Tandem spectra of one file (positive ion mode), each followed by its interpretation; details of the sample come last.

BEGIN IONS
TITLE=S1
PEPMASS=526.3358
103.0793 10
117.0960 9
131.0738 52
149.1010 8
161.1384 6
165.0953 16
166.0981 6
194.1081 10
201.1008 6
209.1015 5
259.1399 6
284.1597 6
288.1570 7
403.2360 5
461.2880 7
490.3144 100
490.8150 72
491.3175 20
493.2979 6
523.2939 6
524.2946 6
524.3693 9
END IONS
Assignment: Precursor loses 2 H2O to 490.3144. No formula scored well. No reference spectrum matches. RT 398 s.

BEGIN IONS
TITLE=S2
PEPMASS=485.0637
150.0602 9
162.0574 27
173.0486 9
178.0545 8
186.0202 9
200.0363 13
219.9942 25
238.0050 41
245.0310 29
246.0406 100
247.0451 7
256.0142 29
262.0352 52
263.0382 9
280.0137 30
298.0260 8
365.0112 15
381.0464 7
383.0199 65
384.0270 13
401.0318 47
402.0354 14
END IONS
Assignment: Likely metal adduct ion. RT 57 s.

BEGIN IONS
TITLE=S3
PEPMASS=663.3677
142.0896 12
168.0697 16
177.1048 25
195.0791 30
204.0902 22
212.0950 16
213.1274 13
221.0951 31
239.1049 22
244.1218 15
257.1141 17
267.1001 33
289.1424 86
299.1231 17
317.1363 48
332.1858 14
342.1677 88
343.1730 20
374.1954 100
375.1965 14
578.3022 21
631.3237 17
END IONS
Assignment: Formula candidates: C38H51N2O8+ (100% of fragment height). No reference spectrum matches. RT 167 s.

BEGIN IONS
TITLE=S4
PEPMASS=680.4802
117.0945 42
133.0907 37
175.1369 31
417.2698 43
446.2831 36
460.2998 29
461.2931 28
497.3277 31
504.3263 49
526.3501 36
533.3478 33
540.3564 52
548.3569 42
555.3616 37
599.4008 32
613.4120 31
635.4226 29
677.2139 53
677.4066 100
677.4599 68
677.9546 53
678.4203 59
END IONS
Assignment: Precursor loses C2H7N to 635.4226. No formula scored well. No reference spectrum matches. RT 722 s.

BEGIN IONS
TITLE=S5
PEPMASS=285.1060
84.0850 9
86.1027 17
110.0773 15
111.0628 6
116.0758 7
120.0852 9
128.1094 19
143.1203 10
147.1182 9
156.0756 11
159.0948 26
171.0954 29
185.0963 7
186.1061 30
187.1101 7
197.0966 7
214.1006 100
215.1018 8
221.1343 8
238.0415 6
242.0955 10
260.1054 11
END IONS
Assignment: No formula scored well. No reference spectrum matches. RT 182 s.

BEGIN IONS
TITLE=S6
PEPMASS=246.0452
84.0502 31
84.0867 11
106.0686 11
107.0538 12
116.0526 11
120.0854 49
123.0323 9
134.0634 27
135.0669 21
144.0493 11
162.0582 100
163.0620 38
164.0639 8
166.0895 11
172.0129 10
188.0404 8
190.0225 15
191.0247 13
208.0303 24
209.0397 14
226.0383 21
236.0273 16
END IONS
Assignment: Precursor loses HF to 226.0383, SO3 to 166.0895. No formula scored well. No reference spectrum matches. RT 56 s.

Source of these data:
Sample origin: Mus musculus
Acquired on: impact
Treatment: uninfected control
Infection phase: post
Method: LC-MS C18 positive ESI, maXis Impact
Time: day 7 post-infection
Material: feces
Health: healthy
Latitude and longitude as deposited: 32.84 N, 117.26 W
Extract: 50% methanol
MassIVE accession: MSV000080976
